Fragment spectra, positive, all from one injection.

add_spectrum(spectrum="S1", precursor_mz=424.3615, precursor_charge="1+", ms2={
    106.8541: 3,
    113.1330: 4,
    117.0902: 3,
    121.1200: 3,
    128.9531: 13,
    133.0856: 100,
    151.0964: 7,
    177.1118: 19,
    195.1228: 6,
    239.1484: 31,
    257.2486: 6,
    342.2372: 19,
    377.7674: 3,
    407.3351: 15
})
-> [M+NH4]+ of C22H46O6; probably Laureth-5, CCCCCCCCCCCCOCCOCCOCCOCCOCCO or a near isomer. Class: Organooxygen compounds. Retention time: 12.8 min.
Structure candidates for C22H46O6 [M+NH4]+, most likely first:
- Laureth-5, CCCCCCCCCCCCOCCOCCOCCOCCOCCO (0.78)
- none of these (0.22)
Peaks:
- 151.0964 = C6H15O4+
- 195.1228 = C8H19O5+
- 239.1484 = C10H23O6+
- 407.3351 = C22H47O6+

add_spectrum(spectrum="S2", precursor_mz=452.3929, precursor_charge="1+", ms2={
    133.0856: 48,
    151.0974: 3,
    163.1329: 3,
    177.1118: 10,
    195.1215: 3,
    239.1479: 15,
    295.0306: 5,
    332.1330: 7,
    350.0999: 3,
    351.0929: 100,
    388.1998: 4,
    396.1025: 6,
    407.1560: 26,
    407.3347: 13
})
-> Tentative composition C24H54NO6+. Some main peaks are unassigned, so the spectrum may be mixed. Retention time: 11.2 min.

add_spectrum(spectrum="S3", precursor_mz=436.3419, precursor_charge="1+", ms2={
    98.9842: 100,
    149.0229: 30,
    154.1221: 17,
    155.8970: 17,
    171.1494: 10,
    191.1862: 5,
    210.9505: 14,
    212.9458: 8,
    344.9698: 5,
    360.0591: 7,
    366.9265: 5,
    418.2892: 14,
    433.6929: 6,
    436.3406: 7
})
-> Tentative composition C26H46NO4+. This scan alone may not settle the call. Some main peaks are unassigned, so the spectrum may be mixed. Retention time: 33.9 min.

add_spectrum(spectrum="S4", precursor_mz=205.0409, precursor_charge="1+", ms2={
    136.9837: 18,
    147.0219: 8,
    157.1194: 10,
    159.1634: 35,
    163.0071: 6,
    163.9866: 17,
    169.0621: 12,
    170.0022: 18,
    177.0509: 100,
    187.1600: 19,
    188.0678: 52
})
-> Composition C12H10ClO+; not identified further. This scan alone may not settle the call. Some main peaks are unassigned, so the spectrum may be mixed. Retention time: 4.2 min.

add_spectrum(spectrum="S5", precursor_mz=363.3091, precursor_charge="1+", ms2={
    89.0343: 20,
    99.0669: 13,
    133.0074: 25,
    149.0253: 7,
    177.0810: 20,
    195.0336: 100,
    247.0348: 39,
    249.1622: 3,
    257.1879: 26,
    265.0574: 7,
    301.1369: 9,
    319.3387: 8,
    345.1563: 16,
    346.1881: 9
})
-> Composition C20H43O5+; not identified further. This scan alone may not settle the call. Some main peaks are unassigned, so the spectrum may be mixed. Retention time: 12.7 min.

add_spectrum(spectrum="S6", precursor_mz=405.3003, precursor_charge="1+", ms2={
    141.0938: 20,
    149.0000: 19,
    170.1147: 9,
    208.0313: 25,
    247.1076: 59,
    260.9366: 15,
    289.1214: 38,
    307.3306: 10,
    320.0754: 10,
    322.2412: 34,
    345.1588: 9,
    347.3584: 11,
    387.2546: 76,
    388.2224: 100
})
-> Tentative composition C25H41O4+. This scan alone may not settle the call. Some main peaks are unassigned, so the spectrum may be mixed. Retention time: 34.4 min.

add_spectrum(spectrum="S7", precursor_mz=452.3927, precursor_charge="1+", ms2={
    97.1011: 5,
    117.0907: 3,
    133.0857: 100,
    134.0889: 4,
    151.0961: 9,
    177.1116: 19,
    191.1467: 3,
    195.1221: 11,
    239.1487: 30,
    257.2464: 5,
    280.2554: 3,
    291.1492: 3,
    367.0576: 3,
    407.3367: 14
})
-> Tentatively CCCCCCCCCCCCCCOCCOCCOCCOCCOCCO or a related isomer (C24H50O6, [M+NH4]+). Retention time: 12.7 min.
Structure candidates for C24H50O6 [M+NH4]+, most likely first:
- CCCCCCCCCCCCCCOCCOCCOCCOCCOCCO (0.55)
- none of these (0.45)
Peaks:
- 97.1011 = C7H13+
- 151.0961 = C6H15O4+
- 195.1221 = C8H19O5+
- 239.1487 = C10H23O6+
- 407.3367 = C22H47O6+

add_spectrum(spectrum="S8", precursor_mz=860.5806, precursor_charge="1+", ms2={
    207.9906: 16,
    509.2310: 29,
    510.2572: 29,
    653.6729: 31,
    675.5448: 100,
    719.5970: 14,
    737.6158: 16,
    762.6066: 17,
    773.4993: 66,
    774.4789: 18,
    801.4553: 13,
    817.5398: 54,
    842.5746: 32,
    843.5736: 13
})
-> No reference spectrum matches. No formula scored well. Precursor loses H2O to 842.5746, H3PO4 to 762.6066. Retention time: 37.4 min.

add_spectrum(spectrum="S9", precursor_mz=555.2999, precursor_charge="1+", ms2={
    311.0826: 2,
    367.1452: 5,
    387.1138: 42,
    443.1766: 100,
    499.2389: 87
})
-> Likely formula C36H43O3P ([M+H]+, ion C36H44O3P+). Retention time: 47.1 min.
Peaks:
- 367.1452 = C22H24O3P+
- 387.1138 = C24H20O3P+
- 443.1766 = C28H28O3P+
- 499.2389 = C32H36O3P+

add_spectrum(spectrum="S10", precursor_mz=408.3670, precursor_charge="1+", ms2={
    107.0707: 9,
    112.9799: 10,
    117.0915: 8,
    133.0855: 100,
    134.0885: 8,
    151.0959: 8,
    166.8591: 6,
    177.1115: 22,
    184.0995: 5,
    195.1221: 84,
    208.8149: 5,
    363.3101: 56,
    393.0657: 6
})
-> Tentatively 2-[2-[2-(2-tetradecoxyethoxy)ethoxy]ethoxy]ethanol, CCCCCCCCCCCCCCOCCOCCOCCOCCO or a related isomer (C22H46O5, [M+NH4]+). Retention time: 10.8 min.
Structure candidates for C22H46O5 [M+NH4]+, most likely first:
- 2-[2-[2-(2-tetradecoxyethoxy)ethoxy]ethoxy]ethanol, CCCCCCCCCCCCCCOCCOCCOCCOCCO (0.27)
- CCCCCCCCCCC(C)CCOCCOCCOCCOCCO (in silico) (0.03)
- none of these (0.70)
Peaks:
- 107.0707 = C4H11O3+
- 117.0915 = C6H13O2+
- 151.0959 = C6H15O4+
- 195.1221 = C8H19O5+
- 363.3101 = C20H43O5+

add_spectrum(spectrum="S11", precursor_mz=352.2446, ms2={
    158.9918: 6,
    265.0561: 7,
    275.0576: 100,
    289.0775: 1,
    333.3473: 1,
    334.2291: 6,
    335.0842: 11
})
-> Composition C18H35NNaO4+; not identified further. This ion alone may not settle the call. Some main peaks are unassigned, so the spectrum may be mixed. Retention time: 4.4 min.

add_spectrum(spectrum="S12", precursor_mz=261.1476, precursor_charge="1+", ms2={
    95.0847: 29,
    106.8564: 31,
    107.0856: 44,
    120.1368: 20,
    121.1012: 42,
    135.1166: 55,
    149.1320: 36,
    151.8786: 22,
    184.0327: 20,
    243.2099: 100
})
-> Tentative composition C16H21O3+. Retention time: 31.5 min.
Structure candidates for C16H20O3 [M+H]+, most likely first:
- 5-(1-adamantyl)-2-methylfuran-3-carboxylic acid, Cc1oc(C23CC4CC(CC(C4)C2)C3)cc1C(=O)O (0.17)
- 3-(2,2-dimethyl-1-adamantyl)furan-2,5-dione, CC1(C)C2CC3CC(C2)CC1(C1=CC(=O)OC1=O)C3 (0.09)
- methyl 5-(1-adamantyl)furan-2-carboxylate, COC(=O)c1ccc(C23CC4CC(CC(C4)C2)C3)o1 (0.04)
- none of these (0.70)
Peaks:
- 95.0847 = C7H11+
- 107.0856 = C8H11+
- 121.1012 = C9H13+
- 135.1166 = C10H15+
- 149.1320 = C11H17+

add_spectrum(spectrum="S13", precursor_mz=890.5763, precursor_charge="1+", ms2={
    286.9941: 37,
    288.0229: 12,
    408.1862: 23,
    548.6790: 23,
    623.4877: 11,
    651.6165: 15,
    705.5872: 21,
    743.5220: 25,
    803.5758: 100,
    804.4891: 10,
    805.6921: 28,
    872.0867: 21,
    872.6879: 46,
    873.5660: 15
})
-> Tentative composition C46H85NO13P+. This ion alone may not settle the call. Retention time: 47.4 min.
Peaks:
- 286.9941 = C10H8O8P+
- 623.4877 = C37H67O7+
- 705.5872 = C40H81O9+
- 743.5220 = C41H76O9P+
- 803.5758 = C44H84O10P+

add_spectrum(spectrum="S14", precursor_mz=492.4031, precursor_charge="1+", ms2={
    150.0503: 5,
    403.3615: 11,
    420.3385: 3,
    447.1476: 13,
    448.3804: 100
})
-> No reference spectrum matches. Tentative formulas, best first: C30H54NO4+ (56% of fragment height). Retention time: 43.4 min.

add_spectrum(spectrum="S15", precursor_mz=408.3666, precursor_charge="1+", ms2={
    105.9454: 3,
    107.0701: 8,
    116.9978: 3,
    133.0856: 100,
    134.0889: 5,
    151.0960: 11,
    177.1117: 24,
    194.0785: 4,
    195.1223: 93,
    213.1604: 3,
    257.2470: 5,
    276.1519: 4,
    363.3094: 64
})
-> Tentatively 2-[2-[2-(2-tetradecoxyethoxy)ethoxy]ethoxy]ethanol, CCCCCCCCCCCCCCOCCOCCOCCOCCO or a related isomer (C22H46O5, [M+NH4]+). Class: Organooxygen compounds. Retention time: 12.6 min.
Structure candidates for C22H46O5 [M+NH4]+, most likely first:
- 2-[2-[2-(2-tetradecoxyethoxy)ethoxy]ethoxy]ethanol, CCCCCCCCCCCCCCOCCOCCOCCOCCO (0.28)
- CCCCCCCCCCC(C)CCOCCOCCOCCOCCO (in silico) (0.03)
- none of these (0.69)
Peaks:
- 107.0701 = C4H11O3+
- 151.0960 = C6H15O4+
- 195.1223 = C8H19O5+
- 363.3094 = C20H43O5+

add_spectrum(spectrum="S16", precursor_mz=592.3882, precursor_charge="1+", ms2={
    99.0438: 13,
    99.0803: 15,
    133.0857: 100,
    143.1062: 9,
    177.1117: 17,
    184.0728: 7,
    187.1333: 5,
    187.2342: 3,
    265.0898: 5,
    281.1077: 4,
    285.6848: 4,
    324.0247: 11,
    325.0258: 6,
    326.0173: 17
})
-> Tentative composition C26H58NO13+. Retention time: 3.9 min.
Structure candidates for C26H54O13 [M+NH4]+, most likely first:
- OCCOCCOCCOCCOCCOCCCCOCCOCCOCCOCCOCCOCCO (0.15)
- none of these (0.85)
Peaks:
- 99.0438 = C5H7O2+
- 99.0803 = C6H11O+
- 133.0857 = C6H13O3+
- 143.1062 = C8H15O2+
- 177.1117 = C8H17O4+
- 187.1333 = C10H19O3+

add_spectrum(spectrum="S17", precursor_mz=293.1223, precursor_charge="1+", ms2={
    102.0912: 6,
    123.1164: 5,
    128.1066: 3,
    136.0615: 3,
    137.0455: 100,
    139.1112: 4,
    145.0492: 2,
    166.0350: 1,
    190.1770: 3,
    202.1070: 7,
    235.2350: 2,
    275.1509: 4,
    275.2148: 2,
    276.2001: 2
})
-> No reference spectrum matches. Tentative formulas, best first: C13H25O3S2+ (41% of fragment height). Small ions: 102.0912 C5H12NO+. Retention time: 4.1 min.

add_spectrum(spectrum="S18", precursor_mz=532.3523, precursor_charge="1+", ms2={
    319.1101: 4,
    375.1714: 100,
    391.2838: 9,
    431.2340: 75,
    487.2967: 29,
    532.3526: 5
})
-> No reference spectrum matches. Tentative formulas, best first: C31H51NO4P+ (100% of fragment height). Precursor loses C2H7N to 487.2967. Retention time: 17.9 min.

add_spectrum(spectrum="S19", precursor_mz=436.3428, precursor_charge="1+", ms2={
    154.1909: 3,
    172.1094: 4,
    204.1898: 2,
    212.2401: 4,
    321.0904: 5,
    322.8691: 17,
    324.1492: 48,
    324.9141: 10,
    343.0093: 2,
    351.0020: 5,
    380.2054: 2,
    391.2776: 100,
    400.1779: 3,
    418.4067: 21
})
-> Tentative composition C26H46NO4+. This scan alone may not settle the call. Some main peaks are unassigned, so the spectrum may be mixed. Retention time: 37.8 min.

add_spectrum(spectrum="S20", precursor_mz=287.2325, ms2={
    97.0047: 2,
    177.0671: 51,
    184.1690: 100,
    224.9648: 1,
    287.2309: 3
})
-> Tentative composition C18H32NaO+. This ion alone may not settle the call. Some main peaks are unassigned, so the spectrum may be mixed. Retention time: 4.1 min.

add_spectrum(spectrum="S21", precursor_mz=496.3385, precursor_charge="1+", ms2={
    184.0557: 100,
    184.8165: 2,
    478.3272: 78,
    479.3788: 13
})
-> Composition C24H51NO7P+; not identified further. This ion alone may not settle the call. Some main peaks are unassigned, so the spectrum may be mixed. Retention time: 16.5 min.

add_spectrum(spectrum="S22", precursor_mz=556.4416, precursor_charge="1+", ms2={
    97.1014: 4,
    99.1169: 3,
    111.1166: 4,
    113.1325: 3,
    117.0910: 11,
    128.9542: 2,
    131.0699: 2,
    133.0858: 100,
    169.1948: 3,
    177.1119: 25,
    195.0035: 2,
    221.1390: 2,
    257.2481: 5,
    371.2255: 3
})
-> [M+NH4]+ of C28H58O9; probably Octaethylene glycol monododecyl ether, CCCCCCCCCCCCOCCOCCOCCOCCOCCOCCOCCOCCO or a near isomer. Class: Organooxygen compounds. Retention time: 12.9 min.
Structure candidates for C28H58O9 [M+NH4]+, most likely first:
- Octaethylene glycol monododecyl ether, CCCCCCCCCCCCOCCOCCOCCOCCOCCOCCOCCOCCO (0.70)
- none of these (0.30)
Peaks:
- 117.0910 = C6H13O2+
- 133.0858 = C6H13O3+
- 177.1119 = C8H17O4+
- 257.2481 = C16H33O2+

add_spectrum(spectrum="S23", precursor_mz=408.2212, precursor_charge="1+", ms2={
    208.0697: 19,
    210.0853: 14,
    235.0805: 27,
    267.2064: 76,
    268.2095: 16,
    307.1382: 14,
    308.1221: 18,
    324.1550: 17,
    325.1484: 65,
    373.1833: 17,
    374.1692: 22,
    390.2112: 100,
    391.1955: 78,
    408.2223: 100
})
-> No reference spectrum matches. No formula scored well. Precursor loses NH3 to 391.1955, H2O to 390.2112. Retention time: 5.2 min.

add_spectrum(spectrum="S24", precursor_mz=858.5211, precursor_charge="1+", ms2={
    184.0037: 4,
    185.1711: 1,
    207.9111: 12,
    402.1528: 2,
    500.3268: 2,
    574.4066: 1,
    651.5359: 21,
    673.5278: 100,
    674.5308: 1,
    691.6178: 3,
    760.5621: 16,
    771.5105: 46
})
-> Likely formula C46H78NO10P ([M+Na]+, ion C46H78NNaO10P+). This scan alone may not settle the call. Retention time: 48.9 min.
Peaks:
- 651.5359 = C43H71O4+
- 673.5278 = C40H75NaO4P+

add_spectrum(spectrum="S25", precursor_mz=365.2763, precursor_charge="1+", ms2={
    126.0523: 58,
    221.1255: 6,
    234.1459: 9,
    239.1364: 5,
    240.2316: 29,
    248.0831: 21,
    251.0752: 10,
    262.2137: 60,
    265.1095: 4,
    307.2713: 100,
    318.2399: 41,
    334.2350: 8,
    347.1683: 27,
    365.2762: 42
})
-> [M+Na]+ of C19H38N2O3; probably Lauramidopropyl betaine, CCCCCCCCCCCC(=O)NCCC[N+](C)(C)CC(=O)[O-] or a near isomer. Class: Carboxylic acids and derivatives. Retention time: 8.1 min.
Structure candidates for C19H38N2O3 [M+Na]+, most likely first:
- Lauramidopropyl betaine, CCCCCCCCCCCC(=O)NCCC[N+](C)(C)CC(=O)[O-] (0.89)
- none of these (0.11)
Peaks:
- 126.0523 = C4H9NNaO2+
- 221.1255 = C10H18N2NaO2+
- 234.1459 = C12H21NNaO2+
- 239.1364 = C10H20N2NaO3+
- 240.2316 = C15H30NO+
- 262.2137 = C15H29NNaO+
- 307.2713 = C17H36N2NaO+
- 318.2399 = C18H33NNaO2+
- 334.2350 = C18H33NNaO3+
- 365.2762 = C19H38N2NaO3+ (precursor)

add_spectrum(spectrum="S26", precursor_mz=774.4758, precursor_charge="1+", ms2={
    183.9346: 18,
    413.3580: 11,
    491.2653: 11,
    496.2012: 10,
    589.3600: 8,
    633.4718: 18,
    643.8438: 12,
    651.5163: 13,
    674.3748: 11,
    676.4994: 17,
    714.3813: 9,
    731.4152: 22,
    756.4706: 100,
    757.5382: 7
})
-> Tentative composition C43H68NO11+. Retention time: 27.7 min.
Peaks:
- 491.2653 = C27H39O8+
- 633.4718 = C38H65O7+
- 756.4706 = C43H66NO10+

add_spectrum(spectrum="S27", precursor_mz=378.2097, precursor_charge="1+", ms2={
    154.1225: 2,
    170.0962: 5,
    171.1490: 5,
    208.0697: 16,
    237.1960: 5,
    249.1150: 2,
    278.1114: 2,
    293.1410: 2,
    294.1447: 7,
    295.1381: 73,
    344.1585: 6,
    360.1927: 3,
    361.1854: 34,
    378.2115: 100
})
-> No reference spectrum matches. No formula scored well. Precursor loses NH3 to 361.1854. Small ions: 170.0962 C12H12N+. Retention time: 6.6 min.

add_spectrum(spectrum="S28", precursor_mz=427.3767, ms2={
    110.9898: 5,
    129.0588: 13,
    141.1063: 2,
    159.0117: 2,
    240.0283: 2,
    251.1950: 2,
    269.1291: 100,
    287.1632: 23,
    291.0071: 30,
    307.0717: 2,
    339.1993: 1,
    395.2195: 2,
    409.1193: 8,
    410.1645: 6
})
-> Composition C26H51O4+; not identified further. This scan alone may not settle the call. Some main peaks are unassigned, so the spectrum may be mixed. Retention time: 3.9 min.

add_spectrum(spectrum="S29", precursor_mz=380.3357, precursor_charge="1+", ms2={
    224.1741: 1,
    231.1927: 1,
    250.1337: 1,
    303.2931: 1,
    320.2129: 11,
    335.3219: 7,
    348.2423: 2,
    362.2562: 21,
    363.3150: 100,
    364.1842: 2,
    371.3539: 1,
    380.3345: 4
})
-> Tentative composition C20H46NO5+. This ion alone may not settle the call. Some main peaks are unassigned, so the spectrum may be mixed. Retention time: 12.7 min.

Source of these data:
Organism or sample type: Mus musculus
Acquired on: LTQ Orbitrap Velos
Study design: Lipidomics of C57BL/6J mouse cortex after infection with wild-type West Nile virus, an E218A mutant, or mock inoculation with PBS. Samples were collected at 1, 2, 4 and 6 days after infection with 5 mice per group.
Preparation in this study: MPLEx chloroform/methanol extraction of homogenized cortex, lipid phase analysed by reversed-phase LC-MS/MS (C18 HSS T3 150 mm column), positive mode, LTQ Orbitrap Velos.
Material: brain cortex
Strain: C57BL/6J
Extract: MPLEx chloroform/methanol, lipid phase
Method: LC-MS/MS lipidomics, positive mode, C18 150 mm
Treatment: mock (PBS)
Time: 4 days
Project: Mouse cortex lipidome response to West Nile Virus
